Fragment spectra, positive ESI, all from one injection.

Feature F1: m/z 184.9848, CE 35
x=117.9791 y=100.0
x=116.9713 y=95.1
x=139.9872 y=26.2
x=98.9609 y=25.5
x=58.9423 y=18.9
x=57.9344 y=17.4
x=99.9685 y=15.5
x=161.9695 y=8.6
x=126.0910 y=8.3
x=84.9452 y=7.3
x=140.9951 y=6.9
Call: Likely inorganic or metal-containing ion. Confidence 0.80. RT 507 s.

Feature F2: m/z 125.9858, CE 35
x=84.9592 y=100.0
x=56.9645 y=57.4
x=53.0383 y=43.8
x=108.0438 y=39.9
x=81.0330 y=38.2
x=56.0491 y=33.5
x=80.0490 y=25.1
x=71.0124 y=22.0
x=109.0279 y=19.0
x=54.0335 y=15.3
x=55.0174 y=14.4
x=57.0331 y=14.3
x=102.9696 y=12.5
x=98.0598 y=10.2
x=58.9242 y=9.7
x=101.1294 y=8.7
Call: No confident match or formula. The spectrum may be mixed. RT 504 s.

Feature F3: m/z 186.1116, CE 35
x=70.0647 y=100.0 C4H8N+
x=57.0696 y=18.7 C4H9+
x=139.8557 y=11.5
x=93.0424 y=10.8
x=99.9434 y=10.2
x=141.8192 y=10.0
x=186.1113 y=10.0 C9H16NO3+ precursor
x=131.9806 y=9.7
Call: Ion C9H16NO3+, likely [M+H]+ of C9H15NO3; structure open. Confidence 0.83. RT 503 s.
Chance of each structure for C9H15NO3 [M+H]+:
  1-(2-methylpropanoyl)pyrrolidine-2-carboxylic acid, CC(C)C(=O)N1CCCC1C(=O)O 13%
  other 87%

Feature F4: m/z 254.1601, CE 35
x=254.1602 y=100.0 C11H20N5O2+ precursor
x=195.1119 y=89.7 C10H15N2O2+ loss of CH5N3
x=194.1278 y=50.4 C10H16N3O+ loss of CH4N2O
x=167.1172 y=44.8 C9H15N2O+ loss of C2H5N3O
x=70.0647 y=44.7 C4H8N+
x=98.0596 y=35.4 C5H8NO+
x=125.0705 y=20.0 C6H9N2O+
x=166.1325 y=11.7 C9H16N3+ loss of C2H4N2O2
x=177.8441 y=11.1
x=238.1514 y=10.8
x=248.1304 y=10.2
x=150.8611 y=9.9
x=203.8117 y=9.4
Call: Tentatively Verpacamide A, NC(N)=NCCCC1NC(=O)C2CCCN2C1=O or a related isomer (C11H19N5O2, [M+H]+). Confidence 0.66. RT 502 s.
Chance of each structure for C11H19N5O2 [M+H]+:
  Verpacamide A, NC(N)=NCCCC1NC(=O)C2CCCN2C1=O 66%
  other 34%

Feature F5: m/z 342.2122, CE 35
x=70.0647 y=100.0 C4H8N+
x=169.1329 y=87.2 C9H17N2O+
x=87.0436 y=60.2 C4H7O2+
x=241.1094 y=42.1
x=276.8459 y=40.1
x=293.9990 y=38.6
x=209.2398 y=38.2
Call: Ion C15H28N5O4+, likely [M+H]+ of C15H27N5O4; structure open. This scan alone may not settle the call. Confidence 0.92. RT 503 s.
Chance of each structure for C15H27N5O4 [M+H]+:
  CC(NC(=O)CNC(=O)C(NC(=O)C1CCCN1)C(C)C)C(N)=O (in silico) 13%
  other 87%

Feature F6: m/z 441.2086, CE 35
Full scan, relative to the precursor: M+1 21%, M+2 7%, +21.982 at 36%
x=70.0647 y=100.0 C4H8N+
x=296.1229 y=59.2 C13H18N3O5+
x=367.1605 y=47.6
x=268.1280 y=13.5 C12H18N3O4+
x=424.1805 y=11.2 C18H26N5O7+ loss of NH3
x=423.1978 y=10.6
x=181.0603 y=7.9 C8H9N2O3+
x=156.9802 y=6.7
x=76.0133 y=6.4
x=88.9387 y=5.9
x=430.5106 y=5.9
x=149.1656 y=5.7
Call: Tentative composition C18H29N6O7+. Another ion of the same compound would help confirm this. Confidence 0.52. RT 508 s.

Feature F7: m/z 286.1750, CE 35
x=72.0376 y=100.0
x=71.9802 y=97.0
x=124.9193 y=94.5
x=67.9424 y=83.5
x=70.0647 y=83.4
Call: The ion is C13H24N3O4+. This scan alone may not settle the call. Some main peaks are unassigned, so the spectrum may be mixed. The spectrum may be mixed. RT 510 s.

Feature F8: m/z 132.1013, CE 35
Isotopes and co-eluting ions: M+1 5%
x=86.0960 y=100.0 C5H12N+ loss of CH2O2
x=69.0695 y=24.4 C5H9+ loss of CH5NO2
x=58.0648 y=12.8 C3H8N+ loss of C3H6O2
x=132.1012 y=10.0 C6H14NO2+ precursor
x=59.0726 y=6.7
x=57.0570 y=3.5
Call: Ion C6H14NO2+, likely [M+H]+ of C6H13NO2; structure open. Confidence 0.90. RT 503 s.
Chance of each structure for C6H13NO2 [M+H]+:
  Alanine betaine, CC(C(=O)[O-])[N+](C)(C)C 24%
  Leucine, CC(C)CC(N)C(=O)O 6%
  Isoleucine, CCC(C)C(N)C(=O)O 6%
  other 64%

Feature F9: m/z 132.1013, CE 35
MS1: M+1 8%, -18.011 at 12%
x=86.0959 y=100.0 C5H12N+ loss of CH2O2
x=69.0694 y=17.6 C5H9+ loss of CH5NO2
x=132.1013 y=3.6 C6H14NO2+ precursor
x=57.0570 y=3.4
x=62.0906 y=2.7
x=72.0461 y=2.6
x=82.0247 y=2.6
Call: Tentatively Isoleucine, CCC(C)C(N)C(=O)O or a related isomer (C6H13NO2, [M+H]+). Confidence 0.53. RT 509 s.
Chance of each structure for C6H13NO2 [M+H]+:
  Isoleucine, CCC(C)C(N)C(=O)O 53%
  Leucine, CC(C)CC(N)C(=O)O 9%
  Norleucine, CCCCC(N)C(=O)O 3%
  other 35%

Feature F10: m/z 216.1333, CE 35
x=86.0596 y=100.0 C4H8NO+
x=157.0966 y=67.7 C7H13N2O2+ loss of C2H5NO
x=70.0648 y=60.0 C4H8N+
x=129.1016 y=37.3 C6H13N2O+ loss of C3H5NO2
x=71.0488 y=35.7 C4H7O+
x=112.0750 y=33.0 C6H10NO+
x=171.1234 y=26.3
x=113.0592 y=18.0 C6H9O2+
x=103.0858 y=17.2 C4H11N2O+
x=64.9398 y=16.1
x=151.1520 y=15.7
Call: Ion C9H18N3O3+, likely [M+H]+ of C9H17N3O3; structure open. Likely class: Carboxylic acids and derivatives. Confidence 0.87. The spectrum may be mixed. RT 503 s.

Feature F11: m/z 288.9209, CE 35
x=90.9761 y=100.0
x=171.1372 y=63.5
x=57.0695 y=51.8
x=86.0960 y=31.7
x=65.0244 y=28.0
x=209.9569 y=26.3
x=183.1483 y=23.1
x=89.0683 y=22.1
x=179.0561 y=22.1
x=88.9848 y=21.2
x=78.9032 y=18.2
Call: Not annotated. RT 510 s.

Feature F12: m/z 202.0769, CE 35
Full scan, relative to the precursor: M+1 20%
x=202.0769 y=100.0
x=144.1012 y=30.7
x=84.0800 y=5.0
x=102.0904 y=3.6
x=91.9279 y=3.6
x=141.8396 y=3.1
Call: Unknown. RT 510 s.

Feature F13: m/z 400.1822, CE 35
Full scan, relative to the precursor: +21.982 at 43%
x=70.0647 y=100.0 C4H8N+
x=254.1126 y=31.8 C11H16N3O4+
x=283.1848 y=16.0
x=244.1291 y=14.3
x=395.3703 y=11.6
x=115.9000 y=11.0
x=161.1940 y=10.6
Call: Ion C16H26N5O7+, likely [M+H]+ of C16H25N5O7; structure open. Confidence 0.74. RT 508 s.

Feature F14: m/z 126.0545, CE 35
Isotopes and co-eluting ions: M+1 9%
x=126.0543 y=100.0 C6H8NO2+ precursor
x=84.9592 y=21.1
x=56.9644 y=10.2
x=81.0330 y=9.3 C5H5O+ loss of CH3NO
x=108.0439 y=8.5 C6H6NO+ loss of H2O
x=80.0490 y=7.2 C5H6N+ loss of CH2O2
x=56.0491 y=6.1 C3H6N+ loss of C3H2O2
x=53.0383 y=6.1 C4H5+ loss of C2H3NO2
x=102.9697 y=5.9
x=71.0123 y=4.3 C3H3O2+ loss of C3H5N
x=70.0647 y=3.3 C4H8N+ loss of C2O2
x=55.0540 y=3.0 C4H7+ loss of C2HNO2
x=54.0335 y=2.8 C3H4N+ loss of C3H4O2
x=68.9966 y=2.6 C3HO2+ loss of C3H7N
x=113.9508 y=2.1
x=57.9454 y=2.0
x=57.0333 y=2.0 C3H5O+ loss of C3H3NO
x=55.0842 y=2.0
Call: Ion C6H8NO2+, likely [M+H]+ of C6H7NO2; structure open. Confidence 0.79. RT 505 s.
Chance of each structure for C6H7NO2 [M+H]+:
  7-methyl-4H-1,4-oxazepin-5-one, CC1=CC(=O)NC=CO1 9%
  2-methyl-4H-1,4-oxazepin-5-one, CC1=CNC(=O)C=CO1 6%
  Cc1occc(=O)c1N (in silico) 4%
  2-methyl-1,4-oxazepin-6-ol, CC1=CN=CC(O)=CO1 3%
  Cc1c(N)occc1=O (in silico) 3%
  other 75%

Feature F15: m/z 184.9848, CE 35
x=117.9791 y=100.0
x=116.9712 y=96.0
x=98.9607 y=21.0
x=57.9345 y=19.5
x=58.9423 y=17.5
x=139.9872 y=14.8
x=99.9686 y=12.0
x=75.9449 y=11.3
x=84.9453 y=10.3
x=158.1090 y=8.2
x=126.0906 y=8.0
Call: Likely inorganic or metal-containing ion. Confidence 0.80. RT 510 s.

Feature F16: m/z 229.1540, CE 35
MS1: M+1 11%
x=229.1538 y=100.0 C11H21N2O3+ precursor
x=70.0647 y=40.8 C4H8N+
x=142.0855 y=37.4 C7H12NO2+ loss of C4H9NO
x=60.0804 y=7.1 C3H10N+
x=58.0647 y=6.1 C3H8N+
x=114.0543 y=6.0 C5H8NO2+
x=124.0750 y=3.8 C7H10NO+
x=96.0803 y=3.0 C6H10N+
x=114.0908 y=2.7 C6H12NO+
x=136.0825 y=1.8
x=88.9888 y=1.7
x=143.1159 y=1.5
x=60.0819 y=1.5
x=56.9650 y=1.4
Call: Tentatively Tmap, CC(C(=O)N1CCCC1C(=O)[O-])[N+](C)(C)C (C11H21N2O3, [M]+). Likely class: Carboxylic acids and derivatives. Confidence 0.69. RT 504 s.
Chance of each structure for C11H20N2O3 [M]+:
  Tmap, CC(C(=O)N1CCCC1C(=O)[O-])[N+](C)(C)C 69%
  other 31%

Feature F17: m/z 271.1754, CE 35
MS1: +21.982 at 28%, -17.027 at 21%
x=70.0647 y=100.0 C4H8N+
x=129.1015 y=72.2 C6H13N2O+
x=127.0862 y=67.8 C6H11N2O+
x=155.0808 y=43.8 C7H11N2O2+
x=72.0804 y=36.3 C4H10N+
Call: Ion C12H23N4O3+, likely [M+H]+ of C12H22N4O3; structure open. Confidence 0.88. RT 509 s.
Chance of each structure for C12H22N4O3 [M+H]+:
  CC(C)C(NC(=O)CNC(=O)C1CCCN1)C(N)=O (in silico) 9%
  CC(C)C(NC(=O)C1CCCN1C(=O)CN)C(N)=O (in silico) 6%
  other 85%

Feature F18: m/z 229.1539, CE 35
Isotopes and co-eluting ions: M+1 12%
x=229.1537 y=100.0 C11H21N2O3+ precursor
x=70.0647 y=36.5 C4H8N+
x=142.0855 y=31.3 C7H12NO2+ loss of C4H9NO
x=58.0648 y=4.5 C3H8N+
x=114.0543 y=3.6 C5H8NO2+
x=60.0804 y=3.5 C3H10N+
x=124.0749 y=2.6 C7H10NO+
x=96.0802 y=1.8 C6H10N+
x=114.0907 y=1.5 C6H12NO+
x=59.0725 y=1.3
x=126.0904 y=1.3
x=98.8708 y=1.1
x=170.0806 y=0.9
x=93.9460 y=0.9
Call: Tentatively Tmap, CC(C(=O)N1CCCC1C(=O)[O-])[N+](C)(C)C (C11H21N2O3, [M]+). Confidence 0.70. RT 507 s.
Chance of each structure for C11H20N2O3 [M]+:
  Tmap, CC(C(=O)N1CCCC1C(=O)[O-])[N+](C)(C)C 70%
  other 30%

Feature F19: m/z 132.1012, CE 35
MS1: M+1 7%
x=86.0960 y=100.0 C5H12N+ loss of CH2O2
x=69.0695 y=21.2 C5H9+ loss of CH5NO2
x=58.0649 y=3.7
x=57.0570 y=3.1
x=132.1010 y=2.9 C6H14NO2+ precursor
x=59.0726 y=1.8
x=87.9988 y=1.3
x=112.8761 y=1.3
x=111.9615 y=1.2
x=79.9574 y=1.1
Call: Tentatively Isoleucine, CCC(C)C(N)C(=O)O or a related isomer (C6H13NO2, [M+H]+). Confidence 0.53. RT 507 s.
Chance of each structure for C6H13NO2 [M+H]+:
  Isoleucine, CCC(C)C(N)C(=O)O 53%
  Leucine, CC(C)CC(N)C(=O)O 9%
  Norleucine, CCCCC(N)C(=O)O 3%
  other 35%

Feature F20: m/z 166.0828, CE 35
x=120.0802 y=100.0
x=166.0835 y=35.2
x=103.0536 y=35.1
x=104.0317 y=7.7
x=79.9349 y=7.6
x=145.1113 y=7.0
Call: Not annotated. The spectrum may be mixed. RT 506 s.

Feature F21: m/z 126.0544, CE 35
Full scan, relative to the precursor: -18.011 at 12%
x=126.0543 y=100.0 C6H8NO2+ precursor
x=84.9592 y=21.1
x=56.9645 y=13.3
x=81.0331 y=13.0 C5H5O+ loss of CH3NO
x=108.0438 y=12.9 C6H6NO+ loss of H2O
x=80.0490 y=8.4 C5H6N+ loss of CH2O2
x=53.0382 y=8.0 C4H5+ loss of C2H3NO2
x=71.0123 y=5.5 C3H3O2+ loss of C3H5N
x=56.0492 y=5.1 C3H6N+ loss of C3H2O2
x=102.9698 y=4.1
x=70.0647 y=3.4 C4H8N+ loss of C2O2
x=109.0275 y=3.2 C6H5O2+ loss of NH3
x=55.0539 y=2.5 C4H7+ loss of C2HNO2
x=54.0336 y=2.5 C3H4N+ loss of C3H4O2
x=93.0594 y=2.3
x=55.0176 y=2.0 C3H3O+ loss of C3H5NO
Call: Ion C6H8NO2+, likely [M+H]+ of C6H7NO2; structure open. Confidence 0.80. RT 508 s.
Chance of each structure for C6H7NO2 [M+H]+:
  7-methyl-4H-1,4-oxazepin-5-one, CC1=CC(=O)NC=CO1 9%
  2-methyl-4H-1,4-oxazepin-5-one, CC1=CNC(=O)C=CO1 6%
  Cc1occc(=O)c1N (in silico) 4%
  2-methyl-1,4-oxazepin-6-ol, CC1=CN=CC(O)=CO1 3%
  Cc1c(N)occc1=O (in silico) 3%
  other 75%

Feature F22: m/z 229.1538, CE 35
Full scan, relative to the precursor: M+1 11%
x=229.1536 y=100.0 C11H21N2O3+ precursor
x=70.0647 y=35.6 C4H8N+
x=142.0855 y=34.4 C7H12NO2+ loss of C4H9NO
x=58.0647 y=5.3 C3H8N+
x=60.0804 y=4.8 C3H10N+
x=114.0542 y=4.5 C5H8NO2+
x=96.0802 y=3.3 C6H10N+
x=124.0750 y=2.6 C7H10NO+
x=114.0907 y=1.9 C6H12NO+
x=59.0726 y=1.7
x=68.0489 y=1.5 C4H6N+
x=98.0594 y=1.1
x=170.0802 y=0.8
x=116.0698 y=0.8
x=126.0908 y=0.8
x=78.0532 y=0.6
Call: Tentatively Tmap, CC(C(=O)N1CCCC1C(=O)[O-])[N+](C)(C)C (C11H21N2O3, [M]+). Confidence 0.70. RT 511 s.
Chance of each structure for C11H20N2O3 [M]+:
  Tmap, CC(C(=O)N1CCCC1C(=O)[O-])[N+](C)(C)C 70%
  other 30%

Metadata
Instrument: Obitrap ID-X Tribrid
Study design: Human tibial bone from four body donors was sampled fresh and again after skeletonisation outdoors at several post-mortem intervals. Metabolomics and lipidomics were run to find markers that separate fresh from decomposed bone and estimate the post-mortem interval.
Run type: pooled QC
Method: HILIC, positive ESI, metabolomics
Sample: material: Bone
Study: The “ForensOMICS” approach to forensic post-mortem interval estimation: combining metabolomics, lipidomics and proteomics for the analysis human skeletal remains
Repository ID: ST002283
